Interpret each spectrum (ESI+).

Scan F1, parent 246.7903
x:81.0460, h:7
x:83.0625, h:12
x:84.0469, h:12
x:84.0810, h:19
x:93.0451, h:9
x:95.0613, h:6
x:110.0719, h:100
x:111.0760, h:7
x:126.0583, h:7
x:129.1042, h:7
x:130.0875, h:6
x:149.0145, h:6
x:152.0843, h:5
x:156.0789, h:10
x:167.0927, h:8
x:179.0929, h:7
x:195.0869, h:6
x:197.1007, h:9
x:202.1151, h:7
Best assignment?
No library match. Formula: undetermined. Retention time: 0.2 min.

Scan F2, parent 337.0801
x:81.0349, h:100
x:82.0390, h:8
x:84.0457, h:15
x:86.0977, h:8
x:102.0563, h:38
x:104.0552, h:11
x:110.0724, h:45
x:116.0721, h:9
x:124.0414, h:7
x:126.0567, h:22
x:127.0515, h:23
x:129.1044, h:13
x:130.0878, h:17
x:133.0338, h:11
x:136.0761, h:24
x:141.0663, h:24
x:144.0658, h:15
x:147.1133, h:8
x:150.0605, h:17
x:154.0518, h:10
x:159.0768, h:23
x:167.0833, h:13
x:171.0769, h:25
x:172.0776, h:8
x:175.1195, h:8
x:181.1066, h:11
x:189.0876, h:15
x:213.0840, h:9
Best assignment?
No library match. Formula candidates: C11H18N2O8P+ 0.11. Small ions: 159.0768 C6H11N2O3+, 147.1133 C6H15N2O2+, 144.0658 C6H10NO3+, 141.0663 C6H9N2O2+, 130.0878 C6H12NO2+, 126.0567 C6H8NO2+, 116.0721 C5H10NO2+, 102.0563 C4H8NO2+, 86.0977 C5H12N+, 84.0457 C4H6NO+, 81.0349 C5H5O+. Retention time: 0.4 min.

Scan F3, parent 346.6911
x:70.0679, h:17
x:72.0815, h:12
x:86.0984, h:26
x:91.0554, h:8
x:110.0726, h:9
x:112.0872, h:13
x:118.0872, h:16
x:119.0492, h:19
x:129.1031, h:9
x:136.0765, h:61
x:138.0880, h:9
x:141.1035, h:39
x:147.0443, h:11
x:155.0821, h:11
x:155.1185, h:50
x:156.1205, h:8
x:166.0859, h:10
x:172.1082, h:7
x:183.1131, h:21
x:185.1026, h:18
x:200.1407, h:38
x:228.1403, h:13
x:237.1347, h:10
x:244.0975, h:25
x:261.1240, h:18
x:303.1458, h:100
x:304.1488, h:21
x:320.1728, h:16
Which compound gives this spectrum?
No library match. Formula: undetermined. Small ions: 141.1035 C7H13N2O+, 118.0872 C5H12NO2+, 91.0554 C7H7+, 72.0815 C4H10N+. Retention time: 2.2 min.

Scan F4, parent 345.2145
x:70.0662, h:15, label:C4H8N+
x:72.0823, h:10, label:C4H10N+
x:74.0620, h:9
x:86.0984, h:26
x:87.0570, h:7
x:98.0245, h:7, label:C4H4NO2+
x:115.0876, h:12, label:C5H11N2O+
x:118.0870, h:11, label:C5H12NO2+
x:127.0895, h:9
x:136.0772, h:53
x:137.0774, h:7
x:141.1027, h:34, label:C7H13N2O+
x:143.0835, h:9, label:C6H11N2O2+
x:155.0828, h:14, label:C7H11N2O2+
x:155.1188, h:52, label:C8H15N2O+
x:156.1208, h:11
x:157.1108, h:7
x:166.0897, h:7
x:167.0930, h:9
x:183.1132, h:17, label:C9H15N2O2+
x:185.1042, h:14, label:C7H13N4O2+
x:200.1395, h:58, label:C9H18N3O2+
x:228.1373, h:12
x:244.0983, h:15
x:261.1244, h:14
x:303.1468, h:100
x:304.1525, h:18
x:320.1719, h:27
Annotation?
Ion C15H29N4O5+, likely [M+H]+ of C15H28N4O5; structure open. This scan alone may not settle the call. Retention time: 2.2 min.
Possible structures for C15H28N4O5 [M+H]+ (probability): Asn-Leu-Val, CC(C)CC(NC(=O)C(N)CC(N)=O)C(=O)NC(C(=O)O)C(C)C, p=0.13; Asn-Ile-Val, CCC(C)C(NC(=O)C(N)CC(N)=O)C(=O)NC(C(=O)O)C(C)C, p=0.10; other, p=0.77

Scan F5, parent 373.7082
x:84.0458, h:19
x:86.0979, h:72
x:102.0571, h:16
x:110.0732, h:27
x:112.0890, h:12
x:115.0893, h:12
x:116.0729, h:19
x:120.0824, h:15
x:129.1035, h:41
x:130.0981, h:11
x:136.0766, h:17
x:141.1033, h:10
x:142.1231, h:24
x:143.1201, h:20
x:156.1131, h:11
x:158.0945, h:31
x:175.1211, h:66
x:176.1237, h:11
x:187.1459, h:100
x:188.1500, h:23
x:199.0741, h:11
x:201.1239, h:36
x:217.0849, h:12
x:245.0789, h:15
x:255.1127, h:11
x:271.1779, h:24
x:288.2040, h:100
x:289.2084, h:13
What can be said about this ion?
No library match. Formula: undetermined. Small ions: 129.1035 C6H13N2O+, 86.0979 C5H12N+, 84.0458 C4H6NO+. Retention time: 2.6 min.

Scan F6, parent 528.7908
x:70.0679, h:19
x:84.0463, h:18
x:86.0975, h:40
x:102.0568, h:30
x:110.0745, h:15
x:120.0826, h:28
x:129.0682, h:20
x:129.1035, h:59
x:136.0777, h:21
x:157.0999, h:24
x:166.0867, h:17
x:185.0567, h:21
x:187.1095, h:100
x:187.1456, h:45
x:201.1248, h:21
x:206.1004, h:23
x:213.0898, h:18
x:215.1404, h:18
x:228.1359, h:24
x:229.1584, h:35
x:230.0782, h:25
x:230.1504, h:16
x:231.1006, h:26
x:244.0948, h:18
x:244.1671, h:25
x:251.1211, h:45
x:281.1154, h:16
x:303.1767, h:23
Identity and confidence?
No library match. Formula: undetermined. Small ions: 129.1035 C6H13N2O+, 86.0975 C5H12N+. Retention time: 2.8 min.

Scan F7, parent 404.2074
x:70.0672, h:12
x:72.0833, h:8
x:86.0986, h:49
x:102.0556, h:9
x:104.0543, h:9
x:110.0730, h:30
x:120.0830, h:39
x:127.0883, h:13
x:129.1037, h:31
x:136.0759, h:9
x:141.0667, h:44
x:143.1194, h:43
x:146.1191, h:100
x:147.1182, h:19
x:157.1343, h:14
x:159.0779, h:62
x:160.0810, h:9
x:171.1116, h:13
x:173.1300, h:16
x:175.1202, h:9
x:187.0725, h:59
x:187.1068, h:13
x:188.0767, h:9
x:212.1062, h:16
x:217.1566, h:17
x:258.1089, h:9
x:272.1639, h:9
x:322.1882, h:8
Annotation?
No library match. Formula: undetermined. Small ions: 147.1182 C11H15+, 146.1191 C7H16NO2+, 143.1194 C7H15N2O+, 129.1037 C6H13N2O+, 127.0883 C6H11N2O+, 102.0556 C4H8NO2+. Retention time: 2.8 min.

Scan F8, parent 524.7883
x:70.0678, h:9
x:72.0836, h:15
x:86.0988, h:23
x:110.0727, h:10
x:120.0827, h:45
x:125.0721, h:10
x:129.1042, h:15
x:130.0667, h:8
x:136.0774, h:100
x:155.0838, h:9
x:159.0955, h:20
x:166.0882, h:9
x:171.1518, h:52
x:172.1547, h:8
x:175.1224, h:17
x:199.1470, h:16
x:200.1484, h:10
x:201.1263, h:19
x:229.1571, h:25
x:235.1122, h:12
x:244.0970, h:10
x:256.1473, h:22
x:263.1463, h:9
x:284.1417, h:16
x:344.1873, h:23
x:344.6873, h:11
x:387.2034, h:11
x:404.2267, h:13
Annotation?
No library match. Formula: undetermined. Small ions: 130.0667 C9H8N+, 129.1042 C6H13N2O+, 125.0721 C6H9N2O+. Retention time: 3.3 min.

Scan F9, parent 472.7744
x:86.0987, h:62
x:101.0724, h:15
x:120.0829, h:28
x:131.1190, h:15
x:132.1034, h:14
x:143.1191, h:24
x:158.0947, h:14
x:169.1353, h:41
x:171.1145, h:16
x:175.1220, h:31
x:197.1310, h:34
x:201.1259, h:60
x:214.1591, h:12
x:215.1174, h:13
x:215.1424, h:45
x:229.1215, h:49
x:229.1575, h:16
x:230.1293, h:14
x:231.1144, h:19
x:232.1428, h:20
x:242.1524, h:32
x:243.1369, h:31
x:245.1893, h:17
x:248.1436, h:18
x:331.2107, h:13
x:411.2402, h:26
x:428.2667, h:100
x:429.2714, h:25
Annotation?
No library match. Formula: undetermined. Small ions: 169.1353 C9H17N2O+, 132.1034 C6H14NO2+, 101.0724 C4H9N2O+. Retention time: 3.3 min.

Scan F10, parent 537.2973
x:70.0678, h:14
x:86.0988, h:59
x:102.0582, h:11
x:120.0827, h:31
x:136.0775, h:100
x:137.0814, h:14
x:155.0830, h:16, label:C7H11N2O2+
x:159.0939, h:18
x:171.1151, h:19
x:175.1210, h:28
x:185.1674, h:11
x:215.1423, h:42, label:C13H17N3+•
x:229.1572, h:25, label:C11H21N2O3+
x:243.1367, h:38, label:C11H19N2O4+
x:244.1399, h:12
x:247.1084, h:15, label:C13H15N2O3+
x:265.1217, h:18
x:270.1124, h:42
x:272.1280, h:12
x:287.1347, h:11
x:295.1692, h:32
x:341.1834, h:14, label:C15H25N4O5+
x:369.1818, h:26, label:C18H27NO7+•
x:393.2166, h:94
x:393.7176, h:31
x:417.2499, h:11
x:516.3205, h:30
x:517.3170, h:11
Best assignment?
Ion C26H41N4O8+, likely [M+H]+ of C26H40N4O8; structure open. This scan alone may not settle the call. Retention time: 3.4 min.

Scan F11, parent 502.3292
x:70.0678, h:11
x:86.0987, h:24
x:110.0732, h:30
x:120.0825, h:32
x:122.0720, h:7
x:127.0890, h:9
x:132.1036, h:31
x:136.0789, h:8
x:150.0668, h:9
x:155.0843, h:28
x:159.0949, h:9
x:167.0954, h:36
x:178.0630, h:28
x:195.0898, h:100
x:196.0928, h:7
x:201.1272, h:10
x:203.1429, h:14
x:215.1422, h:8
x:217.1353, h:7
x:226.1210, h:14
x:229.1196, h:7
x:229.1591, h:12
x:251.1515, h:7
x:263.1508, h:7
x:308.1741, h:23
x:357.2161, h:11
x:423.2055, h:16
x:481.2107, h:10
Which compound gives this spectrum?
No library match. Formula: undetermined. Small ions: 132.1036 C6H14NO2+. Retention time: 3.5 min.

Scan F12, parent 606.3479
x:70.0678, h:11
x:86.0982, h:16
x:120.0830, h:100
x:127.0876, h:11, label:C6H11N2O+
x:136.0800, h:10
x:201.1252, h:15, label:C9H17N2O3+
x:212.1066, h:25
x:215.1417, h:15, label:C10H19N2O3+
x:216.1014, h:11
x:219.1521, h:11
x:228.1388, h:11, label:C15H18NO+
x:229.1573, h:85, label:C11H21N2O3+
x:230.0816, h:14, label:C13H12NO3+
x:230.1174, h:30
x:230.1624, h:11
x:235.1097, h:19, label:C12H15N2O3+
x:237.1251, h:11, label:C12H17N2O3+
x:249.1263, h:16, label:C13H17N2O3+
x:261.1658, h:11, label:C20H21+
x:263.1432, h:13
x:277.1233, h:17, label:C19H17O2+
x:283.1461, h:10, label:C17H19N2O2+
x:398.1720, h:30, label:C16H24N5O7+
x:412.2218, h:15, label:C18H30N5O6+
x:430.2378, h:14
x:510.3349, h:10, label:C25H44N5O6+ loss of C5H4O2
x:551.3365, h:28, label:C29H47N2O8+ loss of CHN3
x:552.3336, h:13, label:C28H46N3O8+ loss of C2H2N2
What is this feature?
Best ion formula, uncertain: C30H48N5O8+. The call may need more than this one scan. Retention time: 3.5 min.

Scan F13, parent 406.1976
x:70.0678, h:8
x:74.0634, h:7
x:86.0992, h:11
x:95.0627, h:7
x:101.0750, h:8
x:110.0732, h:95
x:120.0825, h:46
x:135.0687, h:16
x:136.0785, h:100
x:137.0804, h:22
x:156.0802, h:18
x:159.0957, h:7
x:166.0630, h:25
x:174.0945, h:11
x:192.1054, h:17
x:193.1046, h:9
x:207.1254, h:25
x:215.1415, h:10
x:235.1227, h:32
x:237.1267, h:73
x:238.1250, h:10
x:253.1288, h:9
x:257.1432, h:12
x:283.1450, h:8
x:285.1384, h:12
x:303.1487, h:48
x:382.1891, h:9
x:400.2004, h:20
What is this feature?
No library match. Formula: undetermined. Retention time: 3.6 min.

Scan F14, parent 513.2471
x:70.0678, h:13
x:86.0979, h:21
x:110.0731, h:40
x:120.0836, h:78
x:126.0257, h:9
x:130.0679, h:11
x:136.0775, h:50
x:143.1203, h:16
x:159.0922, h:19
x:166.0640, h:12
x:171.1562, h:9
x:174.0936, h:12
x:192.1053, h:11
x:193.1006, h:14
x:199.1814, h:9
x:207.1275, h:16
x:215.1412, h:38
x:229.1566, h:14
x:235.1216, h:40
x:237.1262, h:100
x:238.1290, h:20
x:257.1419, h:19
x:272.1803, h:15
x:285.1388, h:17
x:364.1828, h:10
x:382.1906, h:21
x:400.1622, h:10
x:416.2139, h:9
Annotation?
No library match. Formula: undetermined. Small ions: 159.0922 C10H11N2+, 86.0979 C5H12N+. Retention time: 3.8 min.

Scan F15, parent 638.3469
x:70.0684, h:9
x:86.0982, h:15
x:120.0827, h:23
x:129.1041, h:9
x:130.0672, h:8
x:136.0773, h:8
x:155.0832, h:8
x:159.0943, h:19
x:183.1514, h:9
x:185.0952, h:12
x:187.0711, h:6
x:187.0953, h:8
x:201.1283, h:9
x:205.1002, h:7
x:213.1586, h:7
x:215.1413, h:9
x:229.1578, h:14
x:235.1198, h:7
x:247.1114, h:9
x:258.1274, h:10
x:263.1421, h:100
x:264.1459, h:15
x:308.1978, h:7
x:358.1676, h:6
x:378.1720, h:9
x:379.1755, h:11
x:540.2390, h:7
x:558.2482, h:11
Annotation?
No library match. Formula: undetermined. Small ions: 129.1041 C6H13N2O+. Retention time: 3.8 min.

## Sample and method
Organism or sample type: Mus musculus
Mass spectrometer: impact
Method: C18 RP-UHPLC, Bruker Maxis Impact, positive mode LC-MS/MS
